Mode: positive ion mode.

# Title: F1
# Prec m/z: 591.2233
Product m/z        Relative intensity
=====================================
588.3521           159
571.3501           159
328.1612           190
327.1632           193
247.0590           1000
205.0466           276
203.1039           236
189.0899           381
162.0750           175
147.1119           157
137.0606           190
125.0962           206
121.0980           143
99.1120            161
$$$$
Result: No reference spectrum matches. No formula scored well. Fragments with one fitting formula: 147.1119 C6H15N2O2+. tR 318 s.

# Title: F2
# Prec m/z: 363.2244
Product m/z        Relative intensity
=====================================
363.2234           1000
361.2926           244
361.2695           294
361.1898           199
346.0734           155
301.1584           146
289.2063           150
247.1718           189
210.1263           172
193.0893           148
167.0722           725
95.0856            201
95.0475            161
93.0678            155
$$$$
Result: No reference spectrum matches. No formula scored well. Fragments with one fitting formula: 95.0856 C7H11+. tR 261 s.

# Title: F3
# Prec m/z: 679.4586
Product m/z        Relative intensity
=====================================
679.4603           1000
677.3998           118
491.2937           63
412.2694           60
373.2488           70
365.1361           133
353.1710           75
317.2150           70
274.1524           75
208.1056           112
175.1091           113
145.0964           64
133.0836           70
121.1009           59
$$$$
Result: Best ion formula, uncertain: C33H68NaO12+. This ion alone may not settle the call. tR 322 s.

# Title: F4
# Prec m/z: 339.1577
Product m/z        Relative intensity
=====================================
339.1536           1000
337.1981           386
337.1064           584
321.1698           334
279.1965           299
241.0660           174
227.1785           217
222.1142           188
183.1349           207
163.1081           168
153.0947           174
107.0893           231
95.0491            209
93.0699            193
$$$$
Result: Best ion formula, uncertain: C19H24NaO4+. This ion alone may not settle the call. Some main peaks are unassigned, so the spectrum may be mixed. tR 209 s.

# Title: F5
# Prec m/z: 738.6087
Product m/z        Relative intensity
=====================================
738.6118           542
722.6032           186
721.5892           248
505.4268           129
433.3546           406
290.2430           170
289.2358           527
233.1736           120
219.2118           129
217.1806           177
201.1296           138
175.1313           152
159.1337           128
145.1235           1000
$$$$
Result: Best ion formula, uncertain: C40H84NO10+. This ion alone may not settle the call. tR 506 s.

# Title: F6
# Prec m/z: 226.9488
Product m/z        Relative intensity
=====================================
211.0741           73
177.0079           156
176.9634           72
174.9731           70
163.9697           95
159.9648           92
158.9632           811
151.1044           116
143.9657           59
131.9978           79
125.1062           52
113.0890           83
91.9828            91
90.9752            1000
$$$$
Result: Likely inorganic or metal-containing ion. Confidence 0.80. tR 596 s.

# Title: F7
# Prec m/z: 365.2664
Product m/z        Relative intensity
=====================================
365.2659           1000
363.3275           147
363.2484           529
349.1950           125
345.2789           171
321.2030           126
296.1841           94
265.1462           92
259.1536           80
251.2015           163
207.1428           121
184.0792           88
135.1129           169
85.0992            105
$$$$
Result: Best ion formula, uncertain: C20H38NaO4+. This ion alone may not settle the call. tR 386 s.

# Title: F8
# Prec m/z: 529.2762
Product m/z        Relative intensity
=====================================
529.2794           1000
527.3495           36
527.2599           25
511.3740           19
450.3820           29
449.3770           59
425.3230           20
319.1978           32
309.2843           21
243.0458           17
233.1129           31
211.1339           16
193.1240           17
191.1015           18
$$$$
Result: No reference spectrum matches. No formula scored well. tR 451 s.

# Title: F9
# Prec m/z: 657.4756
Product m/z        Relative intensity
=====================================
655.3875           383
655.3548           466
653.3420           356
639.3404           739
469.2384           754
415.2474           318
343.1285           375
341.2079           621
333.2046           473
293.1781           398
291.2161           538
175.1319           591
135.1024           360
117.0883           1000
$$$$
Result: Ion formula C33H69O12+; adduct and structure open. A better scan would help confirm this. Some main peaks are unassigned, so the spectrum may be mixed. tR 323 s.

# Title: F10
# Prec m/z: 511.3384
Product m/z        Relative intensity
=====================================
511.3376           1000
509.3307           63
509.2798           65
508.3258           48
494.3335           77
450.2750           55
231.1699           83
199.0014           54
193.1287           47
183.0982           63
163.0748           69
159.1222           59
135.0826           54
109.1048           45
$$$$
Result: Best ion formula, uncertain: C30H48NaO5+. tR 335 s.

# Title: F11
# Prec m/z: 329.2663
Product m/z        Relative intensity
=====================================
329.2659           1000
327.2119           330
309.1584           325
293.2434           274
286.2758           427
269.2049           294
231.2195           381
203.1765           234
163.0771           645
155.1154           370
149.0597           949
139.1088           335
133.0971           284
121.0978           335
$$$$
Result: Best ion formula, uncertain: C19H37O4+. A better scan would help confirm this. Some main peaks are unassigned, so the spectrum may be mixed. tR 345 s.

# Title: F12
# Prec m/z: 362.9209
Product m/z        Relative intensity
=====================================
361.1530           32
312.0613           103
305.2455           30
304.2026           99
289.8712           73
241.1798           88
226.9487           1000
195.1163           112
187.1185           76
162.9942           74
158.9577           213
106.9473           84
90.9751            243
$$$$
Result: Likely inorganic or metal-containing ion. A better scan would help confirm this. Confidence 0.76. tR 596 s.

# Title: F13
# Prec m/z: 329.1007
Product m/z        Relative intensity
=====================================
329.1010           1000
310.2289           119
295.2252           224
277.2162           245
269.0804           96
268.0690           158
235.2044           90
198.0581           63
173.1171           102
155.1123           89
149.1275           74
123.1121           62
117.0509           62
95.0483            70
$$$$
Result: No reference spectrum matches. No formula scored well. Losses from the precursor: C2H4O2 to 269.0804. Fragments with one fitting formula: 149.1275 C6H17N2O2+. tR 317 s.

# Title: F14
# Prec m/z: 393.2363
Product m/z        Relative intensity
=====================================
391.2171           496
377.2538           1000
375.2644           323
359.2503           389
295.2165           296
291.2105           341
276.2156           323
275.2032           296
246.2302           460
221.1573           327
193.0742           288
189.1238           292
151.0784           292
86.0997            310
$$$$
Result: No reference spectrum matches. No formula scored well. Losses from the precursor: H2S to 359.2503. tR 275 s.

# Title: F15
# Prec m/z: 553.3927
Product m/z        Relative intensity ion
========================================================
551.3920           130
551.3505           215
551.3184           136
396.1166           78
275.1692           81
228.1987           135
227.2006           1000               C14H27O2+
224.1560           86
169.1329           102
168.0652           89
133.0858           218                C6H13O3+
122.1087           89
97.1000            89                 C7H13+
95.0501            85                 C6H7O+
$$$$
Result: Ion C28H57O10+, likely [M+H]+ of C28H56O10; structure open. Confidence 0.75. tR 382 s.
Ranked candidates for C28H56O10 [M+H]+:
  CCCCCCCCCCCC(=O)OCCOCCOCCOCCOCCOCCOCCOCCO, p=38%
  something else, p=62%

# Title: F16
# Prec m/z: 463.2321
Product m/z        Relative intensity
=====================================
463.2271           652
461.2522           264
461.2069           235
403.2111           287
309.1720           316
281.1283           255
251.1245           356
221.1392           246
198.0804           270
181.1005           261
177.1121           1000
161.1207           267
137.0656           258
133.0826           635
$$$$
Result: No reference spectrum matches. No formula scored well. Losses from the precursor: C2H4O2 to 403.2111. tR 223 s.

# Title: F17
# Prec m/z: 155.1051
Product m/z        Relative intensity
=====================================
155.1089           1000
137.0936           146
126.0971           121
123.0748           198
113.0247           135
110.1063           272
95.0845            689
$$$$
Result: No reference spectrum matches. No formula scored well. Losses from the precursor: H2O to 137.0936, C2H4O2 to 95.0845. tR 225 s.

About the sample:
Organism: Homo sapiens
Acquired on: maXis
Preparation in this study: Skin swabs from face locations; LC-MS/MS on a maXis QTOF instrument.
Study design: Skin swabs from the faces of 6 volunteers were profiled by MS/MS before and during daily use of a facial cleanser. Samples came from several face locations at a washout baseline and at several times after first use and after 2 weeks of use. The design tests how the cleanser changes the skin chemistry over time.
Treatment: Colgate facial cleanser
Material: facial skin swab
Time: day 1, 0 hours after first use
Dataset: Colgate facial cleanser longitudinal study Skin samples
